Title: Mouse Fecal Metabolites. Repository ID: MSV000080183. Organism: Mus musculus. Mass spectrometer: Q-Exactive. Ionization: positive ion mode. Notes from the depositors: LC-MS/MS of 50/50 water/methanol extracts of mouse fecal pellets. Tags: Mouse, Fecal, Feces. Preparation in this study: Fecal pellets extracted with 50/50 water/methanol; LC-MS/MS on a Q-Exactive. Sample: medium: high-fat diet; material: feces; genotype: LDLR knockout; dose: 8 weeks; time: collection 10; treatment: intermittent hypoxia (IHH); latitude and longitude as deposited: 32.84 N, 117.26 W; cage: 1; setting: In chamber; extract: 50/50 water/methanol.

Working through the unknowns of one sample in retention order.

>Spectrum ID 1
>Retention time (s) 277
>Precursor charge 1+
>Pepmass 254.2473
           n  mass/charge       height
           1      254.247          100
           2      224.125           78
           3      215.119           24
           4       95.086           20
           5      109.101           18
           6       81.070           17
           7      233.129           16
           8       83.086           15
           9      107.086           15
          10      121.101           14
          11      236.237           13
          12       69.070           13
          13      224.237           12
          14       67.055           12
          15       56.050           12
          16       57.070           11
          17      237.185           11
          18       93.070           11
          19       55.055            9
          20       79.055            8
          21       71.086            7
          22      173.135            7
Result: Ion formula probably C16H32NO+.
Assigned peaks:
254.247 C16H32NO+ (precursor)
236.237 C16H30N+
224.237 C15H30N+
121.101 C9H13+
109.101 C8H13+
107.086 C8H11+
95.086 C7H11+
93.070 C7H9+
83.086 C6H11+
81.070 C6H9+
79.055 C6H7+
71.086 C5H11+
69.070 C5H9+
67.055 C5H7+
57.070 C4H9+
56.050 C3H6N+
55.055 C4H7+

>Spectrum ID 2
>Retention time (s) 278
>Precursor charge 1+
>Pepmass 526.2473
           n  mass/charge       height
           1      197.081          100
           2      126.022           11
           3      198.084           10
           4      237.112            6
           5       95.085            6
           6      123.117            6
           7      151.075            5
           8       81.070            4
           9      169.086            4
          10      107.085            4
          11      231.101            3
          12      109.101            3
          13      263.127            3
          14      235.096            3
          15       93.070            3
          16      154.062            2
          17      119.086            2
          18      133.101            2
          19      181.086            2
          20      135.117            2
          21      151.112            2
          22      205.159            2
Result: Low-mass fragments fit 123.117 C9H15+, 95.085 C7H11+. No formula scored well. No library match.

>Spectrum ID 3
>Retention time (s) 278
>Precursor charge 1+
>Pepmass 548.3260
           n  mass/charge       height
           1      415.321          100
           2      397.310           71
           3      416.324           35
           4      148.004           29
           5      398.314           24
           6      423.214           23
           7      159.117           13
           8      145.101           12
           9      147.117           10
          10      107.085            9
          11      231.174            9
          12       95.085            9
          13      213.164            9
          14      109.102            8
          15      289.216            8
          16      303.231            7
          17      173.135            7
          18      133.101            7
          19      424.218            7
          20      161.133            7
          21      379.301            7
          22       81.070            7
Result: The ion is C27H50NO8S+. A better scan would help confirm this.

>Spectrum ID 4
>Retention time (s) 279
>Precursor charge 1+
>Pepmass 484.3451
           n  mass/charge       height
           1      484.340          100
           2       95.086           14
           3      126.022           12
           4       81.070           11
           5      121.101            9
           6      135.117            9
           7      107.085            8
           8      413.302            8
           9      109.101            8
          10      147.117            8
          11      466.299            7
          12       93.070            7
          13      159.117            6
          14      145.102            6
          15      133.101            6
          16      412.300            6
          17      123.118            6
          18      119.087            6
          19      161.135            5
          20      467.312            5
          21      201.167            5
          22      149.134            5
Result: Low-mass fragments fit 159.117 C12H15+, 147.117 C11H15+, 145.102 C11H13+, 135.117 C10H15+, 133.101 C10H13+, 121.101 C9H13+, 109.101 C8H13+, 107.085 C8H11+, 95.086 C7H11+, 93.070 C7H9+, 81.070 C6H9+. Ranked ion formulas (unconfirmed): C27H50NO4S+ 0.23. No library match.

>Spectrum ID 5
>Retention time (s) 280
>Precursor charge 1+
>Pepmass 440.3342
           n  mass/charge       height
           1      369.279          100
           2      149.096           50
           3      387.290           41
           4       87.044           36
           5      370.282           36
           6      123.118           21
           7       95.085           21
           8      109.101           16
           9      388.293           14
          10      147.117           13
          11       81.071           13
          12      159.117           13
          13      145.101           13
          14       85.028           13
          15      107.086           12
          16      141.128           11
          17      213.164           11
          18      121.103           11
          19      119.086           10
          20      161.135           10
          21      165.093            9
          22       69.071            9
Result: C25H46NO5+; most likely C25H42O5 as [M+NH4]+. No structure assigned. Class: Steroids and steroid derivatives.
Assigned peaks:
387.290 C25H39O3+
369.279 C25H37O2+
213.164 C16H21+
159.117 C12H15+
149.096 C10H13O+
147.117 C11H15+
145.101 C11H13+
141.128 C9H17O+
119.086 C9H11+
109.101 C8H13+
107.086 C8H11+
95.085 C7H11+
87.044 C4H7O2+
85.028 C4H5O2+
81.071 C6H9+
69.071 C5H9+
Chance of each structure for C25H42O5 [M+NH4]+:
CC(CC(C)C1CCC2C3C(O)CC4CC(O)CCC4(C)C3CC(O)C12C)C(=O)O: 6%
CCC1C(O)C2C3CCC(C(C)CC(=O)O)C3(C)CC(O)C2C2(C)CCC(O)CC12: 4%
7-Methyl-cholic acid, CC(CCC(=O)O)C1CCC2C3C(CC(O)C12C)C1(C)CCC(O)CC1CC3(C)O: 3%
none of these: 87%

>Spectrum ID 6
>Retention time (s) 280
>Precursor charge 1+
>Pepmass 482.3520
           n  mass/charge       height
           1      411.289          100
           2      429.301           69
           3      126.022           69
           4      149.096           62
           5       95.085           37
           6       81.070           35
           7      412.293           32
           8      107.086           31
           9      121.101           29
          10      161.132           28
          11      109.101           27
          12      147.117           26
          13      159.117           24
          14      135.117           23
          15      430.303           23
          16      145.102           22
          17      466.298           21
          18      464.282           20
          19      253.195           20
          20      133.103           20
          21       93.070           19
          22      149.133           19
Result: Low-mass fragments fit 161.132 C12H17+, 159.117 C12H15+, 149.133 C11H17+, 149.096 C10H13O+, 147.117 C11H15+, 145.102 C11H13+, 135.117 C10H15+, 121.101 C9H13+, 109.101 C8H13+, 107.086 C8H11+, 95.085 C7H11+, 93.070 C7H9+, 81.070 C6H9+. No formula scored well. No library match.

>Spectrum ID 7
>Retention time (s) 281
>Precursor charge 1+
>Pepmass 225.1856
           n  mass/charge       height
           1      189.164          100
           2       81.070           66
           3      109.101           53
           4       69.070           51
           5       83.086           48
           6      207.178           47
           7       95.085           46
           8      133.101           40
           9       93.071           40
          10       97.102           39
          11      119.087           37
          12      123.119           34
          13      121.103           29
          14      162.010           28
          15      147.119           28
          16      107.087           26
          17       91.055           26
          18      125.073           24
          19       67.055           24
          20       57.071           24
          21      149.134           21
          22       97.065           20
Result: The ion is C14H25O2+. A better scan would help confirm this.
Assigned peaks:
189.164 C14H21+
109.101 C8H13+
97.102 C7H13+
97.065 C6H9O+
95.085 C7H11+
93.071 C7H9+
91.055 C7H7+
83.086 C6H11+
81.070 C6H9+
69.070 C5H9+
67.055 C5H7+
57.071 C4H9+

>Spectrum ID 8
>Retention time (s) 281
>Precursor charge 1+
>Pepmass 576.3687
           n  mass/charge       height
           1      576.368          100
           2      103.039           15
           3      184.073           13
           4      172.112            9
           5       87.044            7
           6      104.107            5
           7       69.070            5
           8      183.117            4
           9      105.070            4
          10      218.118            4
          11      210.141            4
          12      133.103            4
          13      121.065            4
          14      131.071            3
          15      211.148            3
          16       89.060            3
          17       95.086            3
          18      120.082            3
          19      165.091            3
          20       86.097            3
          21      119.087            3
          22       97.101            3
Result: Low-mass fragments fit 172.112 C12H14N+, 131.071 C6H11O3+, 121.065 C8H9O+, 105.070 C8H9+, 104.107 C5H14NO+, 103.039 C4H7O3+, 97.101 C7H13+, 95.086 C7H11+, 89.060 C4H9O2+, 87.044 C4H7O2+, 86.097 C5H12N+, 69.070 C5H9+. No formula scored well. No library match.

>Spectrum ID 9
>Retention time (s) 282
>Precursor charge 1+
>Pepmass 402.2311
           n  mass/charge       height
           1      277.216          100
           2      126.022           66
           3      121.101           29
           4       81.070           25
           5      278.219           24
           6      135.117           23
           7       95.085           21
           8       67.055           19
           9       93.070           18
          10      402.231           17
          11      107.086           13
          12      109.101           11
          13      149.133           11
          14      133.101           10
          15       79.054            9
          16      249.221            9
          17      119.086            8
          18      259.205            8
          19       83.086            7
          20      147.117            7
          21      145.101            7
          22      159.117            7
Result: Tentatively the lipid FA 18:3;O amide of taurine (C20H35NO5S, [M+H]+).
Assigned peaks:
402.231 C20H36NO5S+ (precursor)
277.216 C18H29O2+
259.205 C18H27O+
249.221 C17H29O+
159.117 C12H15+
149.133 C11H17+
147.117 C11H15+
145.101 C11H13+
135.117 C10H15+
133.101 C10H13+
126.022 C2H8NO3S+
121.101 C9H13+
119.086 C9H11+
109.101 C8H13+
107.086 C8H11+
95.085 C7H11+
93.070 C7H9+
83.086 C6H11+
81.070 C6H9+
79.054 C6H7+
67.055 C5H7+

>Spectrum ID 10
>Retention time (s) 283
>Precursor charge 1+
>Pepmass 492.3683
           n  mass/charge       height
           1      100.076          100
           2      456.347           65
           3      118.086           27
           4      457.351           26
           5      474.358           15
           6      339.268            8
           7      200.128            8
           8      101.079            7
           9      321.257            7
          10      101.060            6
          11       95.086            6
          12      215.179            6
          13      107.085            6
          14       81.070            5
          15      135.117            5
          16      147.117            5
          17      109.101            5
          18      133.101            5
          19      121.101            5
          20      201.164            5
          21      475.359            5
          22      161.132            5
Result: Likely Val-DCA, CC(C)C(NC(=O)CCC(C)C1CCC2C3CCC4CC(O)CCC4(C)C3CC(O)C12C)C(=O)O or a close isomer (C29H49NO5, [M+H]+). Class: Steroids and steroid derivatives.
Assigned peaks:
474.358 C29H48NO4+
456.347 C29H46NO3+
215.179 C16H23+
201.164 C15H21+
200.128 C10H18NO3+
161.132 C12H17+
147.117 C11H15+
135.117 C10H15+
133.101 C10H13+
121.101 C9H13+
118.086 C5H12NO2+
109.101 C8H13+
107.085 C8H11+
101.060 C5H9O2+
100.076 C5H10NO+
95.086 C7H11+
81.070 C6H9+

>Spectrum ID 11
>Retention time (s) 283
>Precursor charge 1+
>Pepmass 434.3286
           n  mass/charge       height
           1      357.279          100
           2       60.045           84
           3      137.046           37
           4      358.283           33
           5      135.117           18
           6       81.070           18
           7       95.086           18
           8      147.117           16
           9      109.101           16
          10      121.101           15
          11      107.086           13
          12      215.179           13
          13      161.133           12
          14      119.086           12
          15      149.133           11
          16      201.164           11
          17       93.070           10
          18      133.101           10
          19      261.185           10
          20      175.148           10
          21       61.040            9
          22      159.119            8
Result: The ion is C26H44NO4+. A better scan would help confirm this.
Assigned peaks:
357.279 C24H37O2+
261.185 C17H25O2+
215.179 C16H23+
201.164 C15H21+
175.148 C13H19+
161.133 C12H17+
149.133 C11H17+
147.117 C11H15+
135.117 C10H15+
133.101 C10H13+
121.101 C9H13+
119.086 C9H11+
109.101 C8H13+
107.086 C8H11+
95.086 C7H11+
93.070 C7H9+
81.070 C6H9+

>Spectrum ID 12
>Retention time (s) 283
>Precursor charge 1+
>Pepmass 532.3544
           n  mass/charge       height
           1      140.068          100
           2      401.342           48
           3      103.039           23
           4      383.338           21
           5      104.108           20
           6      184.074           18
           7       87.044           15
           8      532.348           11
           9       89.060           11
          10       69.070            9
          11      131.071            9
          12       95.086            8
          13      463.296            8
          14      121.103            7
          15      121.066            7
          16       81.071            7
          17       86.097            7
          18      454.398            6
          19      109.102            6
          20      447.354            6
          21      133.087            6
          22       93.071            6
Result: Low-mass fragments fit 131.071 C6H11O3+, 103.039 C4H7O3+, 95.086 C7H11+, 93.071 C7H9+, 89.060 C4H9O2+, 87.044 C4H7O2+, 86.097 C5H12N+, 81.071 C6H9+, 69.070 C5H9+. No formula scored well. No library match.

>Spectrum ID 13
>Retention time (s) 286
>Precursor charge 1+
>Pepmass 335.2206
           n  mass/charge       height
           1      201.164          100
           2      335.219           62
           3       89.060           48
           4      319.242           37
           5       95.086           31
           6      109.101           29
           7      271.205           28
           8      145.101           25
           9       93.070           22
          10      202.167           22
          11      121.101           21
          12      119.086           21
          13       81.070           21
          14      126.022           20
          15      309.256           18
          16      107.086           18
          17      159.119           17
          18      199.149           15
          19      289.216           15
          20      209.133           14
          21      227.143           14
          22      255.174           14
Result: Mass differences fit CH2O2 to 289.216, CH2O2 + H2O to 271.205. Low-mass fragments fit 145.101 C11H13+, 121.101 C9H13+, 119.086 C9H11+, 109.101 C8H13+, 107.086 C8H11+, 95.086 C7H11+, 93.070 C7H9+, 89.060 C4H9O2+, 81.070 C6H9+. No formula scored well. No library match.

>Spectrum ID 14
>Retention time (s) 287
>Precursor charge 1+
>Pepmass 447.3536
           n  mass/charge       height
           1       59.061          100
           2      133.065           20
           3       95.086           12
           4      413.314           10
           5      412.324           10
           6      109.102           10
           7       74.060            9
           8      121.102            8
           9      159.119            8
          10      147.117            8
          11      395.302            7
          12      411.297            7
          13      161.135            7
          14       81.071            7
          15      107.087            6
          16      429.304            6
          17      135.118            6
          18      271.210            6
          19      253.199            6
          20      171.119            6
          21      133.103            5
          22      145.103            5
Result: Low-mass fragments fit 147.117 C11H15+, 121.102 C9H13+, 109.102 C8H13+, 95.086 C7H11+, 81.071 C6H9+, 74.060 C3H8NO+, 59.061 C2H7N2+. No formula scored well. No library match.

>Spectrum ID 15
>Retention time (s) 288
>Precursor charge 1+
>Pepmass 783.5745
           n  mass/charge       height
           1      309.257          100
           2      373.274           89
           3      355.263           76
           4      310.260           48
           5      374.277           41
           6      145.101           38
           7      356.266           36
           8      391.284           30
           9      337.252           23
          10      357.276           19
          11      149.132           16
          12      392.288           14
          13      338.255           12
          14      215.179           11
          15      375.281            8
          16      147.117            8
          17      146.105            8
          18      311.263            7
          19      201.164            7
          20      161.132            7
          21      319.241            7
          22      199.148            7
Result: Ion formula probably C48H79O8+. A better scan would help confirm this.
Assigned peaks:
391.284 C24H39O4+
373.274 C24H37O3+
355.263 C24H35O2+
337.252 C24H33O+
319.241 C24H31+
309.257 C23H33+
215.179 C16H23+
201.164 C15H21+
199.148 C15H19+
161.132 C12H17+
149.132 C11H17+
147.117 C11H15+
145.101 C11H13+
